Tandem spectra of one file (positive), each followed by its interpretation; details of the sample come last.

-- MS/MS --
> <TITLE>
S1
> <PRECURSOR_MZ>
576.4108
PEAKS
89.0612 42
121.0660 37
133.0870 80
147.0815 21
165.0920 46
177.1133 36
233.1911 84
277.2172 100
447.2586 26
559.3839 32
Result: Tentatively Anapoe-X-114, CC(C)(C)CC(C)(C)c1ccc(OCCOCCOCCOCCOCCOCCOCCOCCO)cc1 (C30H54O9, [M+NH4]+). Estimated probability 0.59. RT 404 s.
Structure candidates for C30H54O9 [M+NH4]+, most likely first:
Anapoe-X-114, CC(C)(C)CC(C)(C)c1ccc(OCCOCCOCCOCCOCCOCCOCCOCCO)cc1 (0.59)
something else (0.41)
Assigned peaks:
89.0612: C4H9O2+
121.0660: C8H9O+
147.0815: C10H11O+
165.0920: C10H13O2+
177.1133: C8H17O4+
233.1911: C16H25O+
277.2172: C18H29O2+

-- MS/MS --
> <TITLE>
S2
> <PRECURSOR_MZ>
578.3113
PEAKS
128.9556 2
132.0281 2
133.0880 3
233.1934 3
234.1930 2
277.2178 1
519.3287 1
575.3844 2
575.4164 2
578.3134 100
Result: Ion formula probably C29H49NNaO7S+. This ion alone may not settle the call. RT 444 s.

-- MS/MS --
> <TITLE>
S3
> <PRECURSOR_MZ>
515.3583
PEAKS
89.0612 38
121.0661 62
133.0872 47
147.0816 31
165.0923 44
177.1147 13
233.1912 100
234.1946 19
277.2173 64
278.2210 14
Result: Tentatively CC(C)(C)CC(C)(C)c1ccc(OCCOCCOCCOCCOCCOCCOCCO)cc1 (C28H50O8, [M+H]+). Estimated probability 0.65. RT 398 s.
Structure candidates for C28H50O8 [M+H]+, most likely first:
CC(C)(C)CC(C)(C)c1ccc(OCCOCCOCCOCCOCCOCCOCCO)cc1 (0.65)
CCCCCCCCc1ccc(OCCOCCOCCOCCOCCOCCOCCO)cc1 (0.03)
something else (0.32)
Assigned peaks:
121.0661: C8H9O+
147.0816: C10H11O+
165.0923: C10H13O2+
233.1912: C16H25O+
277.2173: C18H29O2+

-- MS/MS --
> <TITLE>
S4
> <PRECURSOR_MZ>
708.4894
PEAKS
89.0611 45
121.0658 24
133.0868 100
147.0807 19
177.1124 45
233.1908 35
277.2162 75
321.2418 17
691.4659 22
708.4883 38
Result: Likely formula C36H66O12 ([M+NH4]+, ion C36H70NO12+). This scan alone may not settle the call. Estimated probability 0.91. RT 409 s.
Structure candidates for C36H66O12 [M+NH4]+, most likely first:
Octoxynol-11, CC(C)(C)CC(C)(C)c1ccc(OCCOCCOCCOCCOCCOCCOCCOCCOCCOCCOCCO)cc1 (0.46)
CCCCCCCCc1ccc(OCCOCCOCCOCCOCCOCCOCCOCCOCCOCCOCCO)cc1 (0.10)
something else (0.44)
Assigned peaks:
89.0611: C4H9O2+
121.0658: C8H9O+
147.0807: C10H11O+
177.1124: C8H17O4+
233.1908: C16H25O+
691.4659: C36H67O12+
708.4883: C36H70NO12+ (precursor)

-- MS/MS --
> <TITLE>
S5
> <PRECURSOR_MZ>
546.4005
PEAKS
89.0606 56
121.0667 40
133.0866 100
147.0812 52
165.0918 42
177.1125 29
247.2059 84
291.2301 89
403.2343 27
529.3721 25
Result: Ion formula probably C29H56NO8+. This scan alone may not settle the call. RT 424 s.

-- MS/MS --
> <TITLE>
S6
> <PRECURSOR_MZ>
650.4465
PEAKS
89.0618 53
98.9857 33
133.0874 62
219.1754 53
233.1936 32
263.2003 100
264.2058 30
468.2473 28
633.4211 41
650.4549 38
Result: Ion formula C33H64NO11+; adduct and structure open. This scan alone may not settle the call. RT 390 s.

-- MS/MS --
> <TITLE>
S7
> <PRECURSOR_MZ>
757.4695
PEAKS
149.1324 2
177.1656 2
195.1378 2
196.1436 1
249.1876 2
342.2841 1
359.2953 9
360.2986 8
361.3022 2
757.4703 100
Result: No confident match or formula. RT 410 s.

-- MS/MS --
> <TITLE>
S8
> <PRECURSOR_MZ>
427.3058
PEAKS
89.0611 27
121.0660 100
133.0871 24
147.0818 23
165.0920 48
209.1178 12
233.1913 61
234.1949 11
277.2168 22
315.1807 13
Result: [M+H]+ of C24H42O6, probably CC(C)(C)CC(C)(C)c1ccc(OCCOCCOCCOCCOCCO)cc1. Likely class: Benzene and substituted derivatives. Estimated probability 0.72. RT 398 s.
Structure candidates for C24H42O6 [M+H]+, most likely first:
CC(C)(C)CC(C)(C)c1ccc(OCCOCCOCCOCCOCCO)cc1 (0.72)
CCCCCC(C)(C)c1ccc(OCCOCCOCCOCCOCCO)cc1 (0.03)
something else (0.25)
Assigned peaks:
121.0660: C8H9O+
147.0818: C10H11O+
165.0920: C10H13O2+
209.1178: C12H17O3+
233.1913: C16H25O+ (piece *CCOc1ccc(C(C)(C)CC(C)(C)C)cc1)
277.2168: C18H29O2+ (piece *CCOCCOc1ccc(C(C)(C)CC(C)(C)C)cc1)
315.1807: C16H27O6+ (piece *c1ccc(OCCOCCOCCOCCOCCO)cc1)

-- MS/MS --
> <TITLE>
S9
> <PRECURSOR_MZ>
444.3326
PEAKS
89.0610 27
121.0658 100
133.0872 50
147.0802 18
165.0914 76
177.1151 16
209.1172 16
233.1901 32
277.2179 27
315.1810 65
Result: Tentatively CC(C)(C)CC(C)(C)c1ccc(OCCOCCOCCOCCOCCO)cc1 (C24H42O6, [M+NH4]+). Likely class: Benzene and substituted derivatives. Estimated probability 0.68. RT 409 s.
Structure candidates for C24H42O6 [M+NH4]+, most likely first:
CC(C)(C)CC(C)(C)c1ccc(OCCOCCOCCOCCOCCO)cc1 (0.68)
CCCCCC(C)(C)c1ccc(OCCOCCOCCOCCOCCO)cc1 (0.04)
something else (0.28)
Assigned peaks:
121.0658: C8H9O+
165.0914: C10H13O2+
315.1810: C16H27O6+

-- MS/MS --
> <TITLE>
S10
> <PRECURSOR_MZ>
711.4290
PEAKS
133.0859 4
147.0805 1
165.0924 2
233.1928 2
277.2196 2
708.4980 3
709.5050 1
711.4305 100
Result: Ion formula C36H64NaO12+; adduct and structure open. This ion alone may not settle the call. RT 428 s.

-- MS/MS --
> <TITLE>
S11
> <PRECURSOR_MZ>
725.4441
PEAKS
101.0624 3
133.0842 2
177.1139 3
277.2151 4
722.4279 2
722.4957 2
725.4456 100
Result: Ion formula C37H66NaO12+; adduct and structure open. This ion alone may not settle the call. RT 443 s.

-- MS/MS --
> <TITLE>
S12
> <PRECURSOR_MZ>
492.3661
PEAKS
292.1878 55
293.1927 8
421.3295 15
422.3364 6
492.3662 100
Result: Ion formula C27H51NNaO5+; adduct and structure open. This ion alone may not settle the call. RT 512 s.

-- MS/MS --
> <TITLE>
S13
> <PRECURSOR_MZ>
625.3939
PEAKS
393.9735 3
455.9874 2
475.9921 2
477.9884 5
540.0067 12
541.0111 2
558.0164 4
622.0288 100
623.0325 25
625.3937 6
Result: Ion formula C32H58NaO10+; adduct and structure open. This ion alone may not settle the call. Much of the strong signal is not assigned to this ion. RT 497 s.

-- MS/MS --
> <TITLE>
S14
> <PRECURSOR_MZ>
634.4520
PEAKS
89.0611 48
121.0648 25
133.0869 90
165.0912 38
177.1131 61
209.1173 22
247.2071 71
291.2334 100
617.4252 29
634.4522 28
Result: Tentatively Nonoxynol-9, CCCCCCCCCc1ccc(OCCOCCOCCOCCOCCOCCOCCOCCOCCO)cc1 (C33H60O10, [M+NH4]+). This scan alone may not settle the call. Estimated probability 0.54. RT 419 s.
Structure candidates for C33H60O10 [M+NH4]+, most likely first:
Nonoxynol-9, CCCCCCCCCc1ccc(OCCOCCOCCOCCOCCOCCOCCOCCOCCO)cc1 (0.54)
something else (0.46)
Assigned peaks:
89.0611: C4H9O2+
121.0648: C8H9O+
165.0912: C10H13O2+
177.1131: C8H17O4+
247.2071: C17H27O+
291.2334: C19H31O2+
634.4522: C33H64NO10+ (precursor)

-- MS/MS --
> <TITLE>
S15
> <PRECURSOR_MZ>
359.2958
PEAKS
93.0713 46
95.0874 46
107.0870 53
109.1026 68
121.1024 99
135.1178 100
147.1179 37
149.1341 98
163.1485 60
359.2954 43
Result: Tentatively Lithocholic acid, CC(CCC(=O)O)C1CCC2C3CCC4CC(O)CCC4(C)C3CCC12C (C24H40O3, [M+H-H2O]+). Estimated probability 0.60. RT 412 s.
Structure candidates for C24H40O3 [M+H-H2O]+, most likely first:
Lithocholic acid, CC(CCC(=O)O)C1CCC2C3CCC4CC(O)CCC4(C)C3CCC12C (0.60)
CC(CCC(=O)O)C1CCC2C3CCC4CCCC(O)C4(C)C3CCC12C (0.04)
7alpha-Hydroxy-5beta-cholan-24-oic Acid, CC(CCC(=O)O)C1CCC2C3C(O)CC4CCCCC4(C)C3CCC12C (0.03)
something else (0.33)
Assigned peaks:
93.0713: C7H9+
107.0870: C8H11+
109.1026: C8H13+
121.1024: C9H13+
135.1178: C10H15+
147.1179: C11H15+
149.1341: C11H17+
163.1485: C12H19+
359.2954: C24H39O2+ (precursor)

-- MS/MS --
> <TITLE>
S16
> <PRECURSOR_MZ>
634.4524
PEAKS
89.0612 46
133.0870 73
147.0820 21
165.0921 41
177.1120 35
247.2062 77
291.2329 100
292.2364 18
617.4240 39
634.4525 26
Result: Tentatively Nonoxynol-9, CCCCCCCCCc1ccc(OCCOCCOCCOCCOCCOCCOCCOCCOCCO)cc1 (C33H60O10, [M+NH4]+). Likely class: Phenol ethers. Estimated probability 0.54. RT 416 s.
Structure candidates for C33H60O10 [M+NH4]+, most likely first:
Nonoxynol-9, CCCCCCCCCc1ccc(OCCOCCOCCOCCOCCOCCOCCOCCOCCO)cc1 (0.54)
CCC(C)CCC(CC)c1ccc(OCCOCCOCCOCCOCCOCCOCCOCCOCCO)cc1 (0.07)
CCC(C)CC(C)(CC)c1ccc(OCCOCCOCCOCCOCCOCCOCCOCCOCCO)cc1 (0.06)
CCCCCCC(C)(C)c1ccc(OCCOCCOCCOCCOCCOCCOCCOCCOCCO)cc1 (0.05)
something else (0.28)
Assigned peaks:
89.0612: C4H9O2+
147.0820: C10H11O+
165.0921: C10H13O2+
247.2062: C17H27O+
291.2329: C19H31O2+
634.4525: C33H64NO10+ (precursor)

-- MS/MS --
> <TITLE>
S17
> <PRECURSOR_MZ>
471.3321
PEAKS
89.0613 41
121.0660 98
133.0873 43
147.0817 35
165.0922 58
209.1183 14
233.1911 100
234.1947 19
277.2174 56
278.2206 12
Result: Tentatively CC(C)(C)CC(C)(C)c1ccc(OCCOCCOCCOCCOCCOCCO)cc1 (C26H46O7, [M+H]+). Estimated probability 0.64. RT 398 s.
Structure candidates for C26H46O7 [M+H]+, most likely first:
CC(C)(C)CC(C)(C)c1ccc(OCCOCCOCCOCCOCCOCCO)cc1 (0.64)
something else (0.36)
Assigned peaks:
121.0660: C8H9O+
147.0817: C10H11O+
165.0922: C10H13O2+
209.1183: C12H17O3+
233.1911: C16H25O+
277.2174: C18H29O2+

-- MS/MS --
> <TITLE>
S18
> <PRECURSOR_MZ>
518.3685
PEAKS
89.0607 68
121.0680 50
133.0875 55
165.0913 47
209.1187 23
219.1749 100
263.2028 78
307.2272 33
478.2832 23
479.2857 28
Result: Ion formula probably C27H52NO8+. This scan alone may not settle the call. Estimated probability 0.78. RT 389 s.
Structure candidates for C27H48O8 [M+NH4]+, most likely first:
CC(C)(C)C(C)(C)c1ccc(OCCOCCOCCOCCOCCOCCOCCO)cc1 (0.15)
CCCCCCCOCCOCCOCCOCCOCCOCCOCCOc1ccccc1 (0.03)
something else (0.82)
Assigned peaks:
165.0913: C10H13O2+
209.1187: C12H17O3+
219.1749: C15H23O+
263.2028: C17H27O2+

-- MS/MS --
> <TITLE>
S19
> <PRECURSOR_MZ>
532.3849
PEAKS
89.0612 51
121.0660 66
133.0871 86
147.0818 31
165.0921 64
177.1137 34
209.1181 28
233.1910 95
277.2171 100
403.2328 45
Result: [M+NH4]+ of C28H50O8, probably CC(C)(C)CC(C)(C)c1ccc(OCCOCCOCCOCCOCCOCCOCCO)cc1. Likely class: Benzene and substituted derivatives. Estimated probability 0.76. RT 405 s.
Structure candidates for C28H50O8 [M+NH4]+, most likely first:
CC(C)(C)CC(C)(C)c1ccc(OCCOCCOCCOCCOCCOCCOCCO)cc1 (0.76)
something else (0.24)
Assigned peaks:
121.0660: C8H9O+
147.0818: C10H11O+
165.0921: C10H13O2+
209.1181: C12H17O3+
233.1910: C16H25O+ (piece *CCOc1ccc(C(C)(C)CC(C)(C)C)cc1)
277.2171: C18H29O2+ (piece *CCOCCOc1ccc(C(C)(C)CC(C)(C)C)cc1)

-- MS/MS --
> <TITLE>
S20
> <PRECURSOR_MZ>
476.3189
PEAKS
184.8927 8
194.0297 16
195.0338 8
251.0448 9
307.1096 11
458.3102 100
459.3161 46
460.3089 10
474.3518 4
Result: Ion formula probably C28H46NO3S+. Estimated probability 0.53. RT 520 s.
Assigned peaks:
458.3102: C28H44NO2S+

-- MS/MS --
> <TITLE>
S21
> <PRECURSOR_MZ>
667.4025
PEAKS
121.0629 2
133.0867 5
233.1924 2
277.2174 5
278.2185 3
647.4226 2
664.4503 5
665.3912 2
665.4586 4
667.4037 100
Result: Ion formula C34H60NaO11+; adduct and structure open. This ion alone may not settle the call. RT 430 s.

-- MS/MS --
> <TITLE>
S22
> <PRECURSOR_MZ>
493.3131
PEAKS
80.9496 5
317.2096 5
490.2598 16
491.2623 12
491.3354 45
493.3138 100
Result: Ion formula probably C26H46NaO7+. This ion alone may not settle the call. RT 452 s.

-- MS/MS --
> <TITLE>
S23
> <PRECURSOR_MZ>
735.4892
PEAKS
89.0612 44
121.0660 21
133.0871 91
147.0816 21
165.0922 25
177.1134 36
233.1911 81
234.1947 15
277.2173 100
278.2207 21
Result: [M+H]+ of C38H70O13; a weak lead is CCCCCCCCc1ccc(OCCOCCOCCOCCOCCOCCOCCOCCOCCOCCOCCOCCO)cc1 or something close to it. Estimated probability 0.51. RT 397 s.
Structure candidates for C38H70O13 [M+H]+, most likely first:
CC(C)(C)CC(C)(C)c1ccc(OCCOCCOCCOCCOCCOCCOCCOCCOCCOCCOCCOCCO)cc1 (0.30)
CCCCCCCCc1ccc(OCCOCCOCCOCCOCCOCCOCCOCCOCCOCCOCCOCCO)cc1 (0.16)
something else (0.54)
Assigned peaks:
89.0612: C4H9O2+
121.0660: C8H9O+
147.0816: C10H11O+
165.0922: C10H13O2+
177.1134: C8H17O4+
233.1911: C16H25O+
277.2173: C18H29O2+

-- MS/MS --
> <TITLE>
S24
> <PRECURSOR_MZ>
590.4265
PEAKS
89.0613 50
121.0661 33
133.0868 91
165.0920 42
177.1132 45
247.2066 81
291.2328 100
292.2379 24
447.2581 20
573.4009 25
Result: [M+NH4]+ of C31H56O9; a weak lead is CCCCCCCCCc1ccc(OCCOCCOCCOCCOCCOCCOCCOCCO)cc1 or something close to it. Likely class: Benzene and substituted derivatives. Estimated probability 0.52. RT 422 s.
Structure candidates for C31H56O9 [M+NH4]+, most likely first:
CCCCCCC(C)(C)c1ccc(OCCOCCOCCOCCOCCOCCOCCOCCO)cc1 (0.19)
CCCCCCCCCc1ccc(OCCOCCOCCOCCOCCOCCOCCOCCO)cc1 (0.19)
something else (0.62)
Assigned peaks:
121.0661: C8H9O+
165.0920: C10H13O2+
247.2066: C17H27O+
291.2328: C19H31O2+
573.4009: C31H57O9+

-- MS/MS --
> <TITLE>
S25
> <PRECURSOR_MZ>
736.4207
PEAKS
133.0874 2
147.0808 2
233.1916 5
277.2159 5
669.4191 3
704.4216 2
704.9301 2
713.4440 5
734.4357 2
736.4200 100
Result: No annotation. RT 533 s.

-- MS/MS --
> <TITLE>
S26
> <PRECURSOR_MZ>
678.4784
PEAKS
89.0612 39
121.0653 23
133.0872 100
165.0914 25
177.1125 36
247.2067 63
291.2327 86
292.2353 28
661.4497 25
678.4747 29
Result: [M+NH4]+ of C35H64O11; a weak lead is CCCCCCCCCc1ccc(OCCOCCOCCOCCOCCOCCOCCOCCOCCOCCO)cc1 or something close to it. Estimated probability 0.51. RT 421 s.
Structure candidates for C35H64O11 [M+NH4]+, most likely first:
CCCCCCCCCc1ccc(OCCOCCOCCOCCOCCOCCOCCOCCOCCOCCO)cc1 (0.27)
CCCCCCC(C)(C)c1ccc(OCCOCCOCCOCCOCCOCCOCCOCCOCCOCCO)cc1 (0.16)
CC(C)CC(C)CC(C)c1ccc(OCCOCCOCCOCCOCCOCCOCCOCCOCCOCCO)cc1 (0.04)
something else (0.53)
Assigned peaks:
89.0612: C4H9O2+
121.0653: C8H9O+
165.0914: C10H13O2+
177.1125: C8H17O4+
247.2067: C17H27O+
291.2327: C19H31O2+
678.4747: C35H68NO11+ (precursor)

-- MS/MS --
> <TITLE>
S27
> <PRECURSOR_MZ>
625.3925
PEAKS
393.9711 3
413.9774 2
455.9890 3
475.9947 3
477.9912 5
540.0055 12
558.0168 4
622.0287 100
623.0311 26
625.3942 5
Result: Ion formula probably C32H58NaO10+. This ion alone may not settle the call. Much of the strong signal is not assigned to this ion. RT 503 s.

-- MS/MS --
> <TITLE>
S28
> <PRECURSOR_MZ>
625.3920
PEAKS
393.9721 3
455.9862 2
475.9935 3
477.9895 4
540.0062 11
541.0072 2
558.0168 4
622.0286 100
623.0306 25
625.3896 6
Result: Ion formula probably C32H58NaO10+. This ion alone may not settle the call. Much of the strong signal is not assigned to this ion. RT 522 s.

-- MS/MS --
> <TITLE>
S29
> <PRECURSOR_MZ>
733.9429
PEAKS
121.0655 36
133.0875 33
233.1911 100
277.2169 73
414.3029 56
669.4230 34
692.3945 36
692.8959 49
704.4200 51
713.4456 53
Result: By mass alone: 121.0655 C8H9O+. RT 534 s.

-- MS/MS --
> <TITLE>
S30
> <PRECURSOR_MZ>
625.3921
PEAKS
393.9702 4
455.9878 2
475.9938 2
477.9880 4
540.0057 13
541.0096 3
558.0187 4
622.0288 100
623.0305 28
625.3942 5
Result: Ion formula probably C32H58NaO10+. This ion alone may not settle the call. Much of the strong signal is not assigned to this ion. RT 504 s.

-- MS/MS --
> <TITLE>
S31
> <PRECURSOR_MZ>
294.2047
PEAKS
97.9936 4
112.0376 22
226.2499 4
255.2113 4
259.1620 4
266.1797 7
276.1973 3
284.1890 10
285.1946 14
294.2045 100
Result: Likely N-Dodecanoyl-N-methylglycine, CCCCCCCCCCCC(=O)N(C)CC(=O)O or a close isomer (C15H29NO3, [M+Na]+). RT 376 s.

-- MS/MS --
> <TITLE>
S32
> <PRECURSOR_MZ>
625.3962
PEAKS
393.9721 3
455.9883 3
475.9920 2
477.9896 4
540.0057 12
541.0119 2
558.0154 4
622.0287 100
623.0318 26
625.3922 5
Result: Ion formula probably C34H57O10+. The call may need more than this one scan. Much of the strong signal is not assigned to this ion. RT 492 s.

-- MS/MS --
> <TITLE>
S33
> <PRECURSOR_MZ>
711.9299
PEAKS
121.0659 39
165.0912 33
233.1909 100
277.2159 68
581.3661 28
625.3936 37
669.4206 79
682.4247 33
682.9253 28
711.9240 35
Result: By mass alone: 121.0659 C8H9O+. RT 533 s.

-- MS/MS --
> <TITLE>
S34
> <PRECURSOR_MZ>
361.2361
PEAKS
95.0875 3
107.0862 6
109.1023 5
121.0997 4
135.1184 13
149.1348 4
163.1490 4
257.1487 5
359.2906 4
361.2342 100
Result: By mass alone: 163.1490 C12H19+, 109.1023 C8H13+, 107.0862 C8H11+. RT 409 s.

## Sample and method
Organism or sample type: Homo sapiens
Instrument: maXis
Study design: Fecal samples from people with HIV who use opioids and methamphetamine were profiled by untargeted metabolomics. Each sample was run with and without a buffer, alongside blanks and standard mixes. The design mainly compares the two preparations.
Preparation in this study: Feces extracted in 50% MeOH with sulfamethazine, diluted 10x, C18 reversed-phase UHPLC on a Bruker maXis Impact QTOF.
This injection: treatment: with buffer; material: feces; method: C18 RP-UHPLC, Bruker maXis Impact; extract: 50% methanol; clinical group: HIV infection with opioid and methamphetamine addiction
Dataset: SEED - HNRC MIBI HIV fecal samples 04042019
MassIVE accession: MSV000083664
